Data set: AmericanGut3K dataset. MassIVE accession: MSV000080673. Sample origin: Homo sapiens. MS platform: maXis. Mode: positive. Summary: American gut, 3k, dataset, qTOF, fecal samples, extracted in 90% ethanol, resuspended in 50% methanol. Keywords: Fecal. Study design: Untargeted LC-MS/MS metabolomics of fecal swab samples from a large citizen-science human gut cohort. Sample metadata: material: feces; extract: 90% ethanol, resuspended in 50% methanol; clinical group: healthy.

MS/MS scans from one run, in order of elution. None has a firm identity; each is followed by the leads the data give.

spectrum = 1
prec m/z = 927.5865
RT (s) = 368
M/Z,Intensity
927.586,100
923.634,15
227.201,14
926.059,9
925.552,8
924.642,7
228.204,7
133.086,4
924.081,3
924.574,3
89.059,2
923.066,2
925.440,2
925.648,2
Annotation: Best ion formula, uncertain: C44H88NaO18+. This scan alone may not settle the call.

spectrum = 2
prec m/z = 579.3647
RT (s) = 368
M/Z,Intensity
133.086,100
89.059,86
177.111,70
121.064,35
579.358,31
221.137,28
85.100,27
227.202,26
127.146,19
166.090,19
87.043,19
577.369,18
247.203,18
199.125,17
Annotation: Ranked ion formulas (unconfirmed): C31H51N2O8+ (74% of fragment height). Small ions: 89.059 C4H9O2+, 87.043 C4H7O2+, 85.100 C6H13+. Often a marker: 89.059 (polyethylene glycol unit); isomers are possible.

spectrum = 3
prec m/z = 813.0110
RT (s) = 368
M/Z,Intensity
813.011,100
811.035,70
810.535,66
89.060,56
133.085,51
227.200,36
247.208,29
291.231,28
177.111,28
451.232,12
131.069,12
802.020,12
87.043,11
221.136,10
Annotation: Small ions: 89.060 C4H9O2+, 87.043 C4H7O2+. Often a marker: 89.060 (polyethylene glycol unit); isomers are possible.

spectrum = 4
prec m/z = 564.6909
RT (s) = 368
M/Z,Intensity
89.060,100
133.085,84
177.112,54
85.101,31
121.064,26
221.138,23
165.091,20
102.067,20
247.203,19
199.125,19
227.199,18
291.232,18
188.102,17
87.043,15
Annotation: Small ions: 89.060 C4H9O2+, 87.043 C4H7O2+, 85.101 C6H13+. Often a marker: 89.060 (polyethylene glycol unit); isomers are possible.

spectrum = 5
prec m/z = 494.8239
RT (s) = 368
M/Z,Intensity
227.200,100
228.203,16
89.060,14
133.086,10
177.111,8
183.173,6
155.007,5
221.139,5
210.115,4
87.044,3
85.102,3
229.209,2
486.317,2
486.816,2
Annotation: Small ions: 133.086 C6H13O3+, 89.060 C4H9O2+.

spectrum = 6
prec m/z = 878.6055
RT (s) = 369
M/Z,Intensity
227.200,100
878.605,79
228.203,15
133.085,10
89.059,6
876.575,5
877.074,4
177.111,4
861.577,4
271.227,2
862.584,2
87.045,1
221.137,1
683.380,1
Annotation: [M+NH4]+ of C42H84O17; probably CCCCCCCCCCCC(=O)OCCOCCOCCOCCOCCOCCOCCOCCOCCOCCOCCOCCOCCOCCOCCO or a near isomer. Class: Fatty Acyls. (p = 0.76).
Ranked candidates for C42H84O17 [M+NH4]+: CCCCCCCCCCCC(=O)OCCOCCOCCOCCOCCOCCOCCOCCOCCOCCOCCOCCOCCOCCOCCO: 0.76 | something else: 0.24
Peak assignments: 878.605 C42H88NO17+ (precursor) | 227.200 C14H27O2+ | 177.111 C8H17O4+ | 133.085 C6H13O3+ | 89.059 C4H9O2+

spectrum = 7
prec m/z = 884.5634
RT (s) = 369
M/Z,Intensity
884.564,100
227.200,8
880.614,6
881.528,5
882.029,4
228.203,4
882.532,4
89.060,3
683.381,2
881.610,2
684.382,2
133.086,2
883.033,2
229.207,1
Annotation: Small ions: 133.086 C6H13O3+, 89.060 C4H9O2+. Often a marker: 133.086 (polyethylene glycol unit), 89.060 (polyethylene glycol unit); isomers are possible.

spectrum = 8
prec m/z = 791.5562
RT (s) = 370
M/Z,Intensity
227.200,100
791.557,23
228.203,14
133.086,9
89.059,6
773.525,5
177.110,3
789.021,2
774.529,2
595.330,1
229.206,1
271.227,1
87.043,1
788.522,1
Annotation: [M+NH4]+ of C38H76O15; a weak lead is CCCCCCCCCCCC(=O)OCCOCCOCCOCCOCCOCCOCCOCCOCCOCCOCCOCCOCCO or something close to it. What was isolated is the M+1 isotope of that ion. (p = 0.55)

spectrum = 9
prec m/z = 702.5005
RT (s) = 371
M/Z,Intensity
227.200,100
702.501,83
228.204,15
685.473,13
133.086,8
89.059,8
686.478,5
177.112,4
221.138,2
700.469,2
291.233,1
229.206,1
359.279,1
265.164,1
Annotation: [M+NH4]+ of C34H68O13; probably CCCCCCCCCCCC(=O)OCCOCCOCCOCCOCCOCCOCCOCCOCCOCCOCCO or a near isomer. (p = 0.75).
Ranked candidates for C34H68O13 [M+NH4]+: CCCCCCCCCCCC(=O)OCCOCCOCCOCCOCCOCCOCCOCCOCCOCCOCCO: 0.75 | something else: 0.25
Peak assignments: 702.501 C34H72NO13+ (precursor) | 685.473 C34H69O13+ loss of NH3 | 227.200 C14H27O2+ | 177.112 C8H17O4+ | 133.086 C6H13O3+ | 89.059 C4H9O2+

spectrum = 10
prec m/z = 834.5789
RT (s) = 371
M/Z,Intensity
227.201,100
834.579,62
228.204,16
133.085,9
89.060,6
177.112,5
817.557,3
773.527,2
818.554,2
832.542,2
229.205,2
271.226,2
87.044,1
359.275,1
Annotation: [M+NH4]+ of C40H80O16; probably CCCCCCCCCCCC(=O)OCCOCCOCCOCCOCCOCCOCCOCCOCCOCCOCCOCCOCCOCCO or a near isomer. Class: Fatty Acyls. (p = 0.76).
Ranked candidates for C40H80O16 [M+NH4]+: CCCCCCCCCCCC(=O)OCCOCCOCCOCCOCCOCCOCCOCCOCCOCCOCCOCCOCCOCCO: 0.76 | something else: 0.24
Peak assignments: 834.579 C40H84NO16+ (precursor) | 227.201 C14H27O2+ | 177.112 C8H17O4+ | 133.085 C6H13O3+ | 89.060 C4H9O2+

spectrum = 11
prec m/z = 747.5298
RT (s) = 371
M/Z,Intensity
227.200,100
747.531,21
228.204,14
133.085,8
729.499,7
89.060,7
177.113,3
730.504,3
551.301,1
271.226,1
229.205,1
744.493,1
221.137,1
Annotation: [M+NH4]+ of C36H72O14; a weak lead is CCCCCCCCCCCC(=O)OCCOCCOCCOCCOCCOCCOCCOCCOCCOCCOCCOCCO or something close to it. Class: Fatty Acyls. What was isolated is the M+1 isotope of that ion. (p = 0.61)

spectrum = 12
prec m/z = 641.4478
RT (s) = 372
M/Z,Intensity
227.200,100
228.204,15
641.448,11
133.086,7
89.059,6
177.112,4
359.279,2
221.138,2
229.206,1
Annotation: [M+H]+ of C32H64O12; probably CCCCCCCCCCCC(=O)OCCOCCOCCOCCOCCOCCOCCOCCOCCOCCO or a near isomer. Class: Fatty Acyls. (p = 0.78).
Ranked candidates for C32H64O12 [M+H]+: CCCCCCCCCCCC(=O)OCCOCCOCCOCCOCCOCCOCCOCCOCCOCCO: 0.78 | something else: 0.22
Peak assignments: 641.448 C32H65O12+ (precursor) | 227.200 C14H27O2+ | 133.086 C6H13O3+ | 89.059 C4H9O2+

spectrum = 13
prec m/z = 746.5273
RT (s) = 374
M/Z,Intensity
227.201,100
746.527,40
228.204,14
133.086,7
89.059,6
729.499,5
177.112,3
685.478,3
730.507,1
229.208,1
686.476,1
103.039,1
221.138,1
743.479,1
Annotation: [M+NH4]+ of C36H72O14; probably CCCCCCCCCCCC(=O)OCCOCCOCCOCCOCCOCCOCCOCCOCCOCCOCCOCCO or a near isomer. Class: Fatty Acyls. (p = 0.72).
Ranked candidates for C36H72O14 [M+NH4]+: CCCCCCCCCCCC(=O)OCCOCCOCCOCCOCCOCCOCCOCCOCCOCCOCCOCCO: 0.72 | something else: 0.28
Peak assignments: 746.527 C36H76NO14+ (precursor) | 729.499 C36H73O14+ loss of NH3 | 227.201 C14H27O2+ | 133.086 C6H13O3+ | 89.059 C4H9O2+

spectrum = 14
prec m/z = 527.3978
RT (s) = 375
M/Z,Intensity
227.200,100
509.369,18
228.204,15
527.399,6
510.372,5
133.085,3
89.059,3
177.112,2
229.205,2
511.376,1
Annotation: Best ion formula, uncertain: C26H56NO9+. What was isolated is the M+1 isotope of that ion. (p = 0.50)

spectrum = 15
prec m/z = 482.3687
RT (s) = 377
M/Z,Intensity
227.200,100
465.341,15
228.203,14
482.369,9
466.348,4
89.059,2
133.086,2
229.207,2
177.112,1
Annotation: [M+NH4]+ of C24H48O8; probably CCCCCCCCCCCC(=O)OCCOCCOCCOCCOCCOCCO or a near isomer. Class: Fatty Acyls. (p = 0.77).
Ranked candidates for C24H48O8 [M+NH4]+: CCCCCCCCCCCC(=O)OCCOCCOCCOCCOCCOCCO: 0.77 | something else: 0.23
Peak assignments: 482.369 C24H52NO8+ (precursor) | 465.341 C24H49O8+ loss of NH3 | 227.200 C14H27O2+

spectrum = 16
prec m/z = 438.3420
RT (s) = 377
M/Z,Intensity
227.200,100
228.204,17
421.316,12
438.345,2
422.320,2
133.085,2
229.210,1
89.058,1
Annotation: [M+NH4]+ of C22H44O7; probably CCCCCCCCCCCC(=O)OCCOCCOCCOCCOCCO or a near isomer. Class: Fatty Acyls. (p = 0.75).
Ranked candidates for C22H44O7 [M+NH4]+: CCCCCCCCCCCC(=O)OCCOCCOCCOCCOCCO: 0.75 | something else: 0.25
Peak assignments: 438.345 C22H48NO7+ (precursor) | 421.316 C22H45O7+ loss of NH3 | 227.200 C14H27O2+

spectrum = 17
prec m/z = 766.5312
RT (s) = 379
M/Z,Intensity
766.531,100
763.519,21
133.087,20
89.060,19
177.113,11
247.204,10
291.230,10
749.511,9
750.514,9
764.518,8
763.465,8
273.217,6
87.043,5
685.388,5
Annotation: Best ion formula, uncertain: C39H76NO13+. This scan alone may not settle the call.

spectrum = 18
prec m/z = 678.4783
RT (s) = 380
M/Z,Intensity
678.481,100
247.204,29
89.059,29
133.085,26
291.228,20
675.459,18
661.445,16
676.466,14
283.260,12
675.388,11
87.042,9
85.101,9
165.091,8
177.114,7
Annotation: Small ions: 165.091 C10H13O2+, 89.059 C4H9O2+, 85.101 C6H13+. Often a marker: 89.059 (polyethylene glycol unit); isomers are possible.

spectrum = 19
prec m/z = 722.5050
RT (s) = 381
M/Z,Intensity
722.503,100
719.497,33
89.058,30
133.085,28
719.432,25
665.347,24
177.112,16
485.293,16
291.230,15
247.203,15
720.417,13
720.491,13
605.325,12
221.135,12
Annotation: The ion is C37H72NO12+. This scan alone may not settle the call.

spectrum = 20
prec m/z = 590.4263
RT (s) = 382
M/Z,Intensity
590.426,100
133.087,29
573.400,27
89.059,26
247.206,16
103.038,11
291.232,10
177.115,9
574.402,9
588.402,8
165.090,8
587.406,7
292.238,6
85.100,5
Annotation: Best ion formula, uncertain: C31H60NO9+. (p = 0.79).
Peak assignments: 590.426 C31H60NO9+ (precursor) | 573.400 C31H57O9+ loss of NH3 | 292.238 C19H32O2+• | 291.232 C19H31O2+ | 247.206 C17H27O+ | 165.090 C10H13O2+ | 103.038 C4H7O3+ | 85.100 C6H13+

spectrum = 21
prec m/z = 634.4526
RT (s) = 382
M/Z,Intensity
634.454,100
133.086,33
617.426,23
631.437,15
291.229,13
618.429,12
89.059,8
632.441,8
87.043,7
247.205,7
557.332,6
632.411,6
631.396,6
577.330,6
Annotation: Tentatively Nonoxynol-9, CCCCCCCCCc1ccc(OCCOCCOCCOCCOCCOCCOCCOCCOCCO)cc1 (C33H60O10, [M+NH4]+). Class: Phenol ethers. (p = 0.61).
Ranked candidates for C33H60O10 [M+NH4]+: Nonoxynol-9, CCCCCCCCCc1ccc(OCCOCCOCCOCCOCCOCCOCCOCCOCCO)cc1: 0.61 | something else: 0.39
Peak assignments: 634.454 C33H64NO10+ (precursor) | 617.426 C33H61O10+ loss of NH3 | 291.229 C19H31O2+ | 247.205 C17H27O+ | 133.086 C6H13O3+ | 89.059 C4H9O2+ | 87.043 C4H7O2+

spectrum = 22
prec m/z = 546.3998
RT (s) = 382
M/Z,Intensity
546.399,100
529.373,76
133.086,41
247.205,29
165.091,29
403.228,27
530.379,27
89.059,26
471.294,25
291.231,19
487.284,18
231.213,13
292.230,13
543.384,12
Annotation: Tentatively CCCCCCCCCc1ccc(OCCOCCOCCOCCOCCOCCOCCO)cc1 (C29H52O8, [M+NH4]+). (p = 0.52).
Ranked candidates for C29H52O8 [M+NH4]+: CCCCCCCCCc1ccc(OCCOCCOCCOCCOCCOCCOCCO)cc1: 0.52 | CCCCCCCCCc1ccccc1OCCOCCOCCOCCOCCOCCOCCO: 0.05 | CC(C)CCCCCCc1ccc(OCCOCCOCCOCCOCCOCCOCCO)cc1: 0.03 | something else: 0.40
Peak assignments: 546.399 C29H56NO8+ (precursor) | 529.373 C29H53O8+ loss of NH3 | 291.231 C19H31O2+ | 247.205 C17H27O+ | 165.091 C10H13O2+

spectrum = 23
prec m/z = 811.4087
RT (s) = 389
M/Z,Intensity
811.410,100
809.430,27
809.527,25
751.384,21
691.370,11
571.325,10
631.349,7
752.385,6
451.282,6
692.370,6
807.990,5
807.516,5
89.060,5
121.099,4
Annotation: Best ion formula, uncertain: C41H63O16+. This scan alone may not settle the call.

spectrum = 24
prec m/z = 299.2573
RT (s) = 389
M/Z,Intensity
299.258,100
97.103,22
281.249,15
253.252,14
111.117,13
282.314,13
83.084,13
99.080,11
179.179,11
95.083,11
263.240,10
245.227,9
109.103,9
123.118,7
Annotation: The ion is C18H35O3+. This scan alone may not settle the call.

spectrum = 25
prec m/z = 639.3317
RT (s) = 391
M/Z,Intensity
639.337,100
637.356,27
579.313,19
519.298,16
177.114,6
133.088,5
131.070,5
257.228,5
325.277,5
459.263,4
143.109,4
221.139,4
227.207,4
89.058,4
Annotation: Best ion formula, uncertain: C31H52NaO12+. This scan alone may not settle the call.

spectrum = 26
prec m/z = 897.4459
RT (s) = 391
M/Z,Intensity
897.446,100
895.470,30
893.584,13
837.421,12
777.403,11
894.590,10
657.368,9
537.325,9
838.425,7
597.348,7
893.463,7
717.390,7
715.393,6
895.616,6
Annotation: Best ion formula, uncertain: C43H70NaO18+. This scan alone may not settle the call. (p = 0.71).
Peak assignments: 897.446 C43H70NaO18+ (precursor) | 838.425 C41H67NaO16+• | 837.421 C41H66NaO16+ loss of C2H4O2 | 597.348 C28H53O13+

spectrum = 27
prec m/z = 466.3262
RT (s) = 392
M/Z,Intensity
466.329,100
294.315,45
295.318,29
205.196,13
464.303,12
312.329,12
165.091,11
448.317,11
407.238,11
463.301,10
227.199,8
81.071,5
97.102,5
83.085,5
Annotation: The ion is C23H49NO6P+. This scan alone may not settle the call.

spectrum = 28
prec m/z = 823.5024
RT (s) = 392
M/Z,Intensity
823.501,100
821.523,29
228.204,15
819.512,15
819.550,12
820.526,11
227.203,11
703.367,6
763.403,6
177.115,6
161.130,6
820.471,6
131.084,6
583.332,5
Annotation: Best ion formula, uncertain: C39H76NaO16+. This ion alone may not settle the call.

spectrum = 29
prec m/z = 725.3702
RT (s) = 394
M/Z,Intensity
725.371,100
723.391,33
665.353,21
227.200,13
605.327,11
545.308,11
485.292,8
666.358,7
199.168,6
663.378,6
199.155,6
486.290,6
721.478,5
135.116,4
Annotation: Best ion formula, uncertain: C35H58NaO14+. This scan alone may not settle the call. (p = 0.79).
Peak assignments: 725.371 C35H58NaO14+ (precursor) | 665.353 C35H53O12+ loss of H5NaO2 | 545.308 C29H46NaO8+ loss of C6H12O6 | 486.290 C27H43NaO6+• | 485.292 C22H45O11+ | 227.200 C14H27O2+ | 199.168 C12H23O2+ | 135.116 C10H15+
